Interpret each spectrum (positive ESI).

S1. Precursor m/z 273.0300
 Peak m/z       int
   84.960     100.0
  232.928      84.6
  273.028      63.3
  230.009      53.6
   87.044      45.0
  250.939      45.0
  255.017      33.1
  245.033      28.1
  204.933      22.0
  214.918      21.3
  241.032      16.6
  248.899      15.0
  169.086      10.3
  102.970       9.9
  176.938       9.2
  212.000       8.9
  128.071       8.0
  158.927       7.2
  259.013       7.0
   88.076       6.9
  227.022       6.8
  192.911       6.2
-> No confident formula. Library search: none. Eluted at 58 s.

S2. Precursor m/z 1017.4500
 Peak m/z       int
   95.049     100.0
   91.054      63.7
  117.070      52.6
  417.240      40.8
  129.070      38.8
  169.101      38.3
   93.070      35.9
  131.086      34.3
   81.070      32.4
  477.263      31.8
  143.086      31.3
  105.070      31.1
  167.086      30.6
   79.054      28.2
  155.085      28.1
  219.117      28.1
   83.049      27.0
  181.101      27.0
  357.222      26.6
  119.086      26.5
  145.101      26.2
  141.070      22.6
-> Small ions: 169.101 C13H13+, 155.085 C12H11+, 145.101 C11H13+, 143.086 C11H11+, 141.070 C11H9+, 131.086 C10H11+, 129.070 C10H9+, 119.086 C9H11+, 117.070 C9H9+, 105.070 C8H9+, 93.070 C7H9+, 91.054 C7H7+, 81.070 C6H9+, 79.054 C6H7+. Often a marker: 91.054 (benzyl or tropylium); isomers are possible. No confident formula. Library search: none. Eluted at 231 s.

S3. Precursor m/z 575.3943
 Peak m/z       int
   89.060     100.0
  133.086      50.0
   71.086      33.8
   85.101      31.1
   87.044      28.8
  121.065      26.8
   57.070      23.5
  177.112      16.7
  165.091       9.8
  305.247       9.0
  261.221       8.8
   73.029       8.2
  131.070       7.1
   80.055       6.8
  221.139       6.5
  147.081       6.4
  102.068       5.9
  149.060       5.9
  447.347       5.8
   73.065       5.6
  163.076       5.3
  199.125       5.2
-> Ranked ion formulas (unconfirmed): C34H55O7+ (97% of fragment height). The first would be C34H54O7 as [M+H]+. If C34H55O7+: peaks explained: 447.347 C28H47O4+, 305.247 C20H33O2+, 261.221 C18H29O+, 165.091 C10H13O2+, 163.076 C10H11O2+, 149.060 C9H9O2+, 147.081 C10H11O+, 131.070 C6H11O3+, 121.065 C8H9O+, 87.044 C4H7O2+, 85.101 C6H13+, 73.065 C4H9O+, 73.029 C3H5O2+, 71.086 C5H11+, 57.070 C4H9+. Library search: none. Eluted at 269 s.

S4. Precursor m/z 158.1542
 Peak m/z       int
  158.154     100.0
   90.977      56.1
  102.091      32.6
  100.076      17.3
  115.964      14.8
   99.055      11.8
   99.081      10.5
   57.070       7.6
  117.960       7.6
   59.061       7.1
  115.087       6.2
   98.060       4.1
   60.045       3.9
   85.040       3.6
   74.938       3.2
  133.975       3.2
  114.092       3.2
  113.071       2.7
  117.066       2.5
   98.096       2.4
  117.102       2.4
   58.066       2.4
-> The ion is C9H20NO+. This scan alone may not settle the call. Eluted at 385 s.

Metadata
Organism or sample type: Homo sapiens
Instrument: Q Exactive
Sample: extract: ethanol-water (9:1); method: C18 reverse phase, positive ESI, Q Exactive; time: day 4; material: oral cavity swab
